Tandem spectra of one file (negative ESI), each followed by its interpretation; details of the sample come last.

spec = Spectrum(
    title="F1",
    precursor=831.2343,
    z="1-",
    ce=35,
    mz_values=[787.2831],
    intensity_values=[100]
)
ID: Tentative composition C39H43O20-. This scan alone may not settle the call. Much of the strong signal is not assigned to this ion. Retention 56.9 min.

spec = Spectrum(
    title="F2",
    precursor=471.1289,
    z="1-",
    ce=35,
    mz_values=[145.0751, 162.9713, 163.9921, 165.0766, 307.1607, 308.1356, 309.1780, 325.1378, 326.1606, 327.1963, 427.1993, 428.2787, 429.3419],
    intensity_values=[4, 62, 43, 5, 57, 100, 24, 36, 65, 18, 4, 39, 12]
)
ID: Composition C24H23O10-; not identified further. This scan alone may not settle the call. Much of the strong signal is not assigned to this ion. Retention 57.7 min.

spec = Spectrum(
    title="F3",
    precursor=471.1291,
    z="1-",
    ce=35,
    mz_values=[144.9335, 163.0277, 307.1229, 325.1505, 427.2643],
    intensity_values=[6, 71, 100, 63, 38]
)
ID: Candidate ion formulas, none certain: C16H29N2O10P2- 0.22. Retention 57.6 min.

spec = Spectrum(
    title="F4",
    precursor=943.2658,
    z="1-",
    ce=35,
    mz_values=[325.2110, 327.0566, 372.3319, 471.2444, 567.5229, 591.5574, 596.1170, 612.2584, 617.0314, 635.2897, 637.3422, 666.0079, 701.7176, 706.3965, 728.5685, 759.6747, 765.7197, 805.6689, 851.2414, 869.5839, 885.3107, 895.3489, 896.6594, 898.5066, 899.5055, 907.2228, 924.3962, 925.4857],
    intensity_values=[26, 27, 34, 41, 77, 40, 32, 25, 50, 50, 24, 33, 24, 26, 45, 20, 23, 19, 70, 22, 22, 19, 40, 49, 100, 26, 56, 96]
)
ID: Tentative composition C48H47O20-. Much of the strong signal is not assigned to this ion. Retention 57.0 min.

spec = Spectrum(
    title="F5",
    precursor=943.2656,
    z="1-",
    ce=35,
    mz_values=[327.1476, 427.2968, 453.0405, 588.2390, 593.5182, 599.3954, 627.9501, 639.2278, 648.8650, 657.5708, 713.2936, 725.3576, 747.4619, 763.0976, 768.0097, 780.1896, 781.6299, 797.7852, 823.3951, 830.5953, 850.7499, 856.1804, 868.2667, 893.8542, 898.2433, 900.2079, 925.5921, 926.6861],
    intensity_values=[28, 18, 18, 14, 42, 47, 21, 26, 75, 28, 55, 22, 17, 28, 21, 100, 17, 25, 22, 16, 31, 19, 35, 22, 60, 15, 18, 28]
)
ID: Tentative composition C48H47O20-. This scan alone may not settle the call. Much of the strong signal is not assigned to this ion. Retention 57.8 min.

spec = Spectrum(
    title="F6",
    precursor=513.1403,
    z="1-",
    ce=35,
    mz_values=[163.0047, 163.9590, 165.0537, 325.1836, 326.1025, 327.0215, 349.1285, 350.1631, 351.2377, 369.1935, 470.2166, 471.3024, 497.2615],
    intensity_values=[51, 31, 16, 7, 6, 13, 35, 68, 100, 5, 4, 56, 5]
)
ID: Composition C26H25O11-; not identified further. This scan alone may not settle the call. Much of the strong signal is not assigned to this ion. Retention 56.7 min.

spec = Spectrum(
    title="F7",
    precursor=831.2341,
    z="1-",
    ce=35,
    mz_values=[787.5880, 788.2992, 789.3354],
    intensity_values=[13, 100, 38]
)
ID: Tentative composition C39H43O20-. This scan alone may not settle the call. Much of the strong signal is not assigned to this ion. Retention 57.0 min.

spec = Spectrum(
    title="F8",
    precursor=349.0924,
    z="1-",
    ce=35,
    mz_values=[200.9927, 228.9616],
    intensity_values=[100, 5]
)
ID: Tentative composition C17H17O8-. This scan alone may not settle the call. Much of the strong signal is not assigned to this ion. Retention 57.7 min.

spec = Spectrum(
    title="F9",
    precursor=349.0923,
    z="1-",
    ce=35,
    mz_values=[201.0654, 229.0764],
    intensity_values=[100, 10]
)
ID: Tentative composition C17H17O8-. This scan alone may not settle the call. Much of the strong signal is not assigned to this ion. Retention 57.7 min.

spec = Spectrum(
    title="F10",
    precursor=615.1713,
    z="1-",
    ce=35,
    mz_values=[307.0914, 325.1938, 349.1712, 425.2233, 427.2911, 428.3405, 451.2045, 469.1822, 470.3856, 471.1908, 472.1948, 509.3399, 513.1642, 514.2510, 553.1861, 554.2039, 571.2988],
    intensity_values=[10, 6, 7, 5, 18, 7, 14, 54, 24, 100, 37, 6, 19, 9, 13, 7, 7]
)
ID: Composition C30H31O14-; not identified further. This scan alone may not settle the call. Much of the strong signal is not assigned to this ion. Retention 57.5 min.

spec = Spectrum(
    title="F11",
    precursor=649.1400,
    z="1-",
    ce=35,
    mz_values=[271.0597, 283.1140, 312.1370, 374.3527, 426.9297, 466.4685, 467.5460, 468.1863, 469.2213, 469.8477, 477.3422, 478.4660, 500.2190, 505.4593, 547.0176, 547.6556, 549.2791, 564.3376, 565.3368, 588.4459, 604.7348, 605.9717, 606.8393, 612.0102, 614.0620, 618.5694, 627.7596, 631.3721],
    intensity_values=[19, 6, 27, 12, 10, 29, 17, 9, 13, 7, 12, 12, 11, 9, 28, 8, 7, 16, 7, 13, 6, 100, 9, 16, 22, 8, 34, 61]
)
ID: Tentative composition C29H29O17-. Much of the strong signal is not assigned to this ion. Retention 57.4 min.

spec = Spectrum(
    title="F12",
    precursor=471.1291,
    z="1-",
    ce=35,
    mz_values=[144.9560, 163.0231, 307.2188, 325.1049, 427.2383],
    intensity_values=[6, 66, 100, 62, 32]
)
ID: Composition C24H23O10-; not identified further. This scan alone may not settle the call. Much of the strong signal is not assigned to this ion. Retention 56.9 min.

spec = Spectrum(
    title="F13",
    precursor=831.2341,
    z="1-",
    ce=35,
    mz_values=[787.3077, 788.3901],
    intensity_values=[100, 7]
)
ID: Tentative composition C39H43O20-. This scan alone may not settle the call. Much of the strong signal is not assigned to this ion. Retention 57.0 min.

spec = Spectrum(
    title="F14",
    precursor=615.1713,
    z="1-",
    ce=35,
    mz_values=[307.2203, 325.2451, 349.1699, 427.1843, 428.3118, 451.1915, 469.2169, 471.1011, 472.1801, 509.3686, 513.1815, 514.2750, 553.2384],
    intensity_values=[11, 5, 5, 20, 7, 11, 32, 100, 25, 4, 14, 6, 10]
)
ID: Composition C30H31O14-; not identified further. This scan alone may not settle the call. Much of the strong signal is not assigned to this ion. Retention 57.5 min.

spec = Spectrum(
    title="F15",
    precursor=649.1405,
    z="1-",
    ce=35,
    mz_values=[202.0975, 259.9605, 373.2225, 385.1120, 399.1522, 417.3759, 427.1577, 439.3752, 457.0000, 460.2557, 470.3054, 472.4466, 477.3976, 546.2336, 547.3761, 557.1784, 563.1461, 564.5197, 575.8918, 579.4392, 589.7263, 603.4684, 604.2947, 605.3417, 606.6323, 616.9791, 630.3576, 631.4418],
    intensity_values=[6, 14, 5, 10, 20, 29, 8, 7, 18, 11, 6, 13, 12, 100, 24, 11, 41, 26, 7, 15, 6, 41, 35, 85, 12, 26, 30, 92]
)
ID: Tentative composition C29H29O17-. Much of the strong signal is not assigned to this ion. Retention 56.9 min.

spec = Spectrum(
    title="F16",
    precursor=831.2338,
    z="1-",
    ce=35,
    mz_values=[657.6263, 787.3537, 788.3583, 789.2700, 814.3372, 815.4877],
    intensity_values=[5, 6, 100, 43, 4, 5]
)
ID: Tentative composition C39H43O20-. This scan alone may not settle the call. Much of the strong signal is not assigned to this ion. Retention 57.0 min.

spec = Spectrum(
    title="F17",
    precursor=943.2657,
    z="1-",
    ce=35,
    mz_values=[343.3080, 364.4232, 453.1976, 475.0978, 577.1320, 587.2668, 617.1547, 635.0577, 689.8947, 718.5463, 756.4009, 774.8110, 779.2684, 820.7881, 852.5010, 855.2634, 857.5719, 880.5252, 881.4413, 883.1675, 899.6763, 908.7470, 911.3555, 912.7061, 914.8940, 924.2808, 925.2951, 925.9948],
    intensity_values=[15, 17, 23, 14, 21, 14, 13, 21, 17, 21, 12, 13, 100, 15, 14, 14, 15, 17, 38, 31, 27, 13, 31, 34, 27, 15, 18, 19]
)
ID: Tentative composition C48H47O20-. Much of the strong signal is not assigned to this ion. Retention 57.7 min.

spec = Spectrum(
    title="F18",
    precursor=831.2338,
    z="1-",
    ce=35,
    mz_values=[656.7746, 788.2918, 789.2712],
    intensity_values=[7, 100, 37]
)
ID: Tentative composition C39H43O20-. This scan alone may not settle the call. Much of the strong signal is not assigned to this ion. Retention 57.0 min.

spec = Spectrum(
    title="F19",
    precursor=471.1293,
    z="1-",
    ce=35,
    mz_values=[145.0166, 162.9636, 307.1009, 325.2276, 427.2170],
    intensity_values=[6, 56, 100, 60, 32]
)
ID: Composition C24H23O10-; not identified further. This scan alone may not settle the call. Much of the strong signal is not assigned to this ion. Retention 56.8 min.

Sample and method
Listed for the study as a whole: Petroselinum crispum, blank sample
Mass spectrometer: LTQ-FT (Thermo Fisher Scientific)
Run details: treatment: cultivation shelf grown; tissue: shoot; organism: Petroselinum crispum; cultivar: Paramount
Title: LC-MS analysis of parsley
